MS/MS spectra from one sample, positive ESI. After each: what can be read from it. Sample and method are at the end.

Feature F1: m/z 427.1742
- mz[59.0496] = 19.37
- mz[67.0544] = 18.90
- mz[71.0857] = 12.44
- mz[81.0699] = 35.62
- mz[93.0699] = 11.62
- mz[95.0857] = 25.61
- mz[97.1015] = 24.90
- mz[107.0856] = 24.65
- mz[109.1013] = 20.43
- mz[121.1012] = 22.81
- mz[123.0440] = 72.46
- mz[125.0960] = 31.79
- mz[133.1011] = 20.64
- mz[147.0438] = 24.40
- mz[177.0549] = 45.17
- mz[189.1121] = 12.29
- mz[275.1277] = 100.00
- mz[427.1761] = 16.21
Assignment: Ranked ion formulas (unconfirmed): C24H27O7+ 0.85. If C24H27O7+: main product ions: 275.1277 C16H19O4+, 177.0549 C10H9O3+, 123.0440 C7H7O2+, 81.0699 C6H9+. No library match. tR 4.9 min.

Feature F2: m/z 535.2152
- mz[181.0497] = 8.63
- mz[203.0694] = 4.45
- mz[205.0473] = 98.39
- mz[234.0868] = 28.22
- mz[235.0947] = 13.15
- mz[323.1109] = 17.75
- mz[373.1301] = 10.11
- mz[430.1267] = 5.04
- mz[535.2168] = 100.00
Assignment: Main product ions: 323.1109 C14H20NaO7+, 235.0947 C11H16NaO4+, 205.0473 C9H10NaO4+, 181.0497 C9H9O4+. Best ion formula, uncertain: C25H36NaO11+. tR 3.3 min.

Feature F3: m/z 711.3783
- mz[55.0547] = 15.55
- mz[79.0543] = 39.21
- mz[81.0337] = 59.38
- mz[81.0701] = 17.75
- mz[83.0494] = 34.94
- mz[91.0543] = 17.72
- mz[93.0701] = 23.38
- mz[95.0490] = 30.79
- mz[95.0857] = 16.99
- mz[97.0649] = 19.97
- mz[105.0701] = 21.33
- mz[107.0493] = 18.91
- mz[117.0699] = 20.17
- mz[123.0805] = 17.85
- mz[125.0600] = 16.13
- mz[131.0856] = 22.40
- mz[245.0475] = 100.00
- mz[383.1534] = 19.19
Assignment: Fragments with one fitting formula: 131.0856 C10H11+, 117.0699 C9H9+, 105.0701 C8H9+, 97.0649 C6H9O+, 93.0701 C7H9+, 83.0494 C5H7O+, 81.0337 C5H5O+, 79.0543 C6H7+. Ranked ion formulas (unconfirmed): C46H51N2O5+ 0.15. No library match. tR 4.7 min.

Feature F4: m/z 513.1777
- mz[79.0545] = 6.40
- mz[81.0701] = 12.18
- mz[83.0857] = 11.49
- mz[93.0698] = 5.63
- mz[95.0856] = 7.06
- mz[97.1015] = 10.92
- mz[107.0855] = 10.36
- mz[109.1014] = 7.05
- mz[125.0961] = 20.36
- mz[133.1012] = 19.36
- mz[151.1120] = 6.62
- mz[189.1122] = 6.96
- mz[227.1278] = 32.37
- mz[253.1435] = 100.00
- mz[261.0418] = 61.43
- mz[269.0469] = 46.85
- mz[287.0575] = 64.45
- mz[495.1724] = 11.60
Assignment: Fragments with one fitting formula: 133.1012 C10H13+, 125.0961 C8H13O+, 109.1014 C8H13+, 107.0855 C8H11+, 97.1015 C7H13+, 95.0856 C7H11+, 83.0857 C6H11+, 81.0701 C6H9+. No formula scored well. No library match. tR 5.0 min.

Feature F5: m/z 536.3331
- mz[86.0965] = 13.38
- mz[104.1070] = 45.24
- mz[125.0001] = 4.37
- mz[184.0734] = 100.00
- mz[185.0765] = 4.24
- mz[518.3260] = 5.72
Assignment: Fragments: 518.3260 C26H49NO7P+, 184.0734 C5H15NO4P+, 104.1070 C5H14NO+, 86.0965 C5H12N+. A weak lead: LPC 18:2;O, C26H50NO8P, [M+H]+. tR 5.0 min.

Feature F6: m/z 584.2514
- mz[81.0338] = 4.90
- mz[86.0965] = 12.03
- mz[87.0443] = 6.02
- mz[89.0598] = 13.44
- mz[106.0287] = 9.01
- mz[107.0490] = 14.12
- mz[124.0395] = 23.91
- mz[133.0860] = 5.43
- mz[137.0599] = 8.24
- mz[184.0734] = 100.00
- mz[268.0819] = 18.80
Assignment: Fragments with one fitting formula: 133.0860 C6H13O3+, 124.0395 C6H6NO2+, 89.0598 C4H9O2+, 87.0443 C4H7O2+, 86.0965 C5H12N+. No formula scored well. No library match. tR 3.6 min.

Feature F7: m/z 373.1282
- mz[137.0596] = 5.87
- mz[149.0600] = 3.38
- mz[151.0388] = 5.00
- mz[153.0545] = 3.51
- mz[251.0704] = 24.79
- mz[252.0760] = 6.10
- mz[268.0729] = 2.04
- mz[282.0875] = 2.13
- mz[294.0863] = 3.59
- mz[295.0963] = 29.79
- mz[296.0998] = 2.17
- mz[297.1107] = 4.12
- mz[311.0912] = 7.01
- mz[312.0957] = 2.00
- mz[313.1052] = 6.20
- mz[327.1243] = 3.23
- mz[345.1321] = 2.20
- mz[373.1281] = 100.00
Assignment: Mass differences fit CH2O2 to 327.1243. Fragment formulas: 311.0912 C18H15O5+, 295.0963 C18H15O4+, 251.0704 C16H11O3+, 153.0545 C8H9O3+, 151.0388 C8H7O3+, 137.0596 C8H9O2+. C20H21O7+; most likely C20H20O7 as [M+H]+. No structure assigned. tR 3.7 min.

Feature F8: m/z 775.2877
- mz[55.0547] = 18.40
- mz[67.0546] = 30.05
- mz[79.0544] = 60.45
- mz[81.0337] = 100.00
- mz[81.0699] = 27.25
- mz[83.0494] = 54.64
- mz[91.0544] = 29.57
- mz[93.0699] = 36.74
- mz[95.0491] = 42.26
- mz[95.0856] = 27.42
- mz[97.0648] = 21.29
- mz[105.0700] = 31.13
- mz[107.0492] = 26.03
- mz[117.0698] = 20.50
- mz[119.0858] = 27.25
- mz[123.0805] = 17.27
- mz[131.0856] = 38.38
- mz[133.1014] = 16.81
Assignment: Fragments with one fitting formula: 131.0856 C10H11+, 105.0700 C8H9+, 95.0491 C6H7O+, 93.0699 C7H9+, 83.0494 C5H7O+, 81.0337 C5H5O+, 79.0544 C6H7+, 67.0546 C5H7+. No formula scored well. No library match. tR 4.1 min.

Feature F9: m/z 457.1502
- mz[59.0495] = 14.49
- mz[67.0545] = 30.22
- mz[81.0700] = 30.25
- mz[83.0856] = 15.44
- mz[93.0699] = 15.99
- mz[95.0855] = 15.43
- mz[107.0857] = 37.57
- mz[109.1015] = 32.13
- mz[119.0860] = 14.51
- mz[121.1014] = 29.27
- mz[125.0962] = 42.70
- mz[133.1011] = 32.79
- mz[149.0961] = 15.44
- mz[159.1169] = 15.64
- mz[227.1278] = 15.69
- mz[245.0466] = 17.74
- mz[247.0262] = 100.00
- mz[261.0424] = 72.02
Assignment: Fragments with one fitting formula: 133.1011 C10H13+, 125.0962 C8H13O+, 121.1014 C9H13+, 109.1015 C8H13+, 107.0857 C8H11+, 93.0699 C7H9+, 81.0700 C6H9+, 67.0545 C5H7+. Ranked ion formulas (unconfirmed): C25H21N4O5+ 0.29. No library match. tR 4.7 min.

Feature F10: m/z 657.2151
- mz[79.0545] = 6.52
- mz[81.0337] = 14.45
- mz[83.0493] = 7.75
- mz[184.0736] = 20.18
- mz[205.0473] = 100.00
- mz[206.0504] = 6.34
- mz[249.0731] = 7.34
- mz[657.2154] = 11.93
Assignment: Fragments with one fitting formula: 83.0493 C5H7O+, 81.0337 C5H5O+, 79.0545 C6H7+. No formula scored well. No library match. tR 3.5 min.

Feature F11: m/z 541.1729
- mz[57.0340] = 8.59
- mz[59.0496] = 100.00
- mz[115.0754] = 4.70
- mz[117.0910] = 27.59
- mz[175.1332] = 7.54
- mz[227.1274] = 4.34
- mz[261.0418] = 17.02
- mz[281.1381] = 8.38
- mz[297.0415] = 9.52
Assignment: Fragments with one fitting formula: 117.0910 C6H13O2+, 59.0496 C3H7O+, 57.0340 C3H5O+. Ranked ion formulas (unconfirmed): C27H30N2O8P+ 0.25. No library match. tR 4.9 min.

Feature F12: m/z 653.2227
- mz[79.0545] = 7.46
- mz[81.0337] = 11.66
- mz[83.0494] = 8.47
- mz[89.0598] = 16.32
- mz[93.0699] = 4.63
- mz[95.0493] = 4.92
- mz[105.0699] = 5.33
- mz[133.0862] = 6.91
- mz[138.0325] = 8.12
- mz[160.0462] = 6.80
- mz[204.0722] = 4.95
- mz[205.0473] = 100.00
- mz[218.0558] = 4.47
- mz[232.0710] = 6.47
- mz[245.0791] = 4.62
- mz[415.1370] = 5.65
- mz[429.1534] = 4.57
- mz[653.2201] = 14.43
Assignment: Fragments with one fitting formula: 133.0862 C6H13O3+, 105.0699 C8H9+, 89.0598 C4H9O2+, 83.0494 C5H7O+, 81.0337 C5H5O+, 79.0545 C6H7+. Often a marker: 89.0598 (polyethylene glycol unit); isomers are possible. No formula scored well. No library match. tR 3.7 min.

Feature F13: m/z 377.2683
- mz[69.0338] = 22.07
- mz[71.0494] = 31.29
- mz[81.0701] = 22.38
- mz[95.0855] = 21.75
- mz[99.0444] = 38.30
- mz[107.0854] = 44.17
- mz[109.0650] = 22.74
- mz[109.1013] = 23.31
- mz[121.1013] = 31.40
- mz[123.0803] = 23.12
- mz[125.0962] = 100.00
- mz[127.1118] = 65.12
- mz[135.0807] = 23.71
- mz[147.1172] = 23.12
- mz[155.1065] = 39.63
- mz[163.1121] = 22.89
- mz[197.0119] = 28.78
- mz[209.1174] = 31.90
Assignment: Best ion formula, uncertain: C23H37O4+. Another ion of the same compound would help confirm this. tR 4.3 min.

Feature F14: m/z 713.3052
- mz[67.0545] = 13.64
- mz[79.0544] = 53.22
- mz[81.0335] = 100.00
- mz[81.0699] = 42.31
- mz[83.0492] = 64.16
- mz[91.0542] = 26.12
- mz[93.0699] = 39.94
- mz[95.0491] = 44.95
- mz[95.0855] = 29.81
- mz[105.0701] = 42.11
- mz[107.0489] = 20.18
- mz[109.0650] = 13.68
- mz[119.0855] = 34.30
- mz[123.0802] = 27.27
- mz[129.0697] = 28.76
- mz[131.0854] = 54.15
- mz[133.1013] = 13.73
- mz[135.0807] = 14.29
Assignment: Fragments with one fitting formula: 131.0854 C10H11+, 105.0701 C8H9+, 95.0491 C6H7O+, 93.0699 C7H9+, 83.0492 C5H7O+, 81.0699 C6H9+, 81.0335 C5H5O+, 79.0544 C6H7+. Ranked ion formulas (unconfirmed): C27H53O21+ 0.18. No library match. tR 4.8 min.

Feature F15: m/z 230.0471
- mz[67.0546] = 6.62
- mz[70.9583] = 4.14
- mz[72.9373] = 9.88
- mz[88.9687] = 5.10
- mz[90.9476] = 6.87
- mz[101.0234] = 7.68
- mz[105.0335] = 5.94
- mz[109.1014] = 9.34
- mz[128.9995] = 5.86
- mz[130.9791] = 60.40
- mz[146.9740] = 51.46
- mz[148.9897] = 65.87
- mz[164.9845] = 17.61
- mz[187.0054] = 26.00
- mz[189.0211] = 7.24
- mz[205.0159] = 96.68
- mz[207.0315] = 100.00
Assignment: Fragments with one fitting formula: 101.0234 C4H5O3+, 67.0546 C5H7+. No formula scored well. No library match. tR 4.3 min.

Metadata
Acquired on: Q Exactive
Method: C18 RP-UHPLC Q Exactive positive
Run type: blank
Dataset: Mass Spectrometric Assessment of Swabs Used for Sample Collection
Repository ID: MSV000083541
